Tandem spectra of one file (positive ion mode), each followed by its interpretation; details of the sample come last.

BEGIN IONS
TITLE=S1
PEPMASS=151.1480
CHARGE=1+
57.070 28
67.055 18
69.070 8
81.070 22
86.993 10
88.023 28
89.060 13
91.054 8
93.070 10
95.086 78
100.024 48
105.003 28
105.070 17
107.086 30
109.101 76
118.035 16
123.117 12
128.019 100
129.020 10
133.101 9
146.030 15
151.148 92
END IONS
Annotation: Losses from the precursor: C2H4 to 123.117, C3H6 to 109.101, C4H8 to 95.086. Composition C11H19+; not identified further. tR 5.1 min.

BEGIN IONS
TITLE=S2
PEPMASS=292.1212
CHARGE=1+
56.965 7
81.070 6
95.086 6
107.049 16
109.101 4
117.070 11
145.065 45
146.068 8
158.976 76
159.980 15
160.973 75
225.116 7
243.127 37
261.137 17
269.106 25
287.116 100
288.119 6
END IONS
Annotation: Fragments with one fitting formula: 117.070 C9H9+, 95.086 C7H11+, 81.070 C6H9+. No formula scored well. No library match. tR 5.1 min.

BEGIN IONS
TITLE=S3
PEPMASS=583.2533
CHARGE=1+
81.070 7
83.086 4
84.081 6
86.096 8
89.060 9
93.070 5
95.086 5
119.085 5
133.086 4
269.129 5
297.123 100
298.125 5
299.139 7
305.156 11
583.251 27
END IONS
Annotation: Best ion formula, uncertain: C33H35N4O6+. Estimated probability 0.71. tR 5.2 min.

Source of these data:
Organism: Homo sapiens
Acquired on: Q Exactive
Study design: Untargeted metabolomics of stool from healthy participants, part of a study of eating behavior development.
Sample metadata: method: C18 RP-UHPLC, Q Exactive, positive mode; extract: ethanol-water (9:1); clinical group: healthy; material: stool
Dataset: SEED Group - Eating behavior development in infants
Keywords: Metabolomics
MassIVE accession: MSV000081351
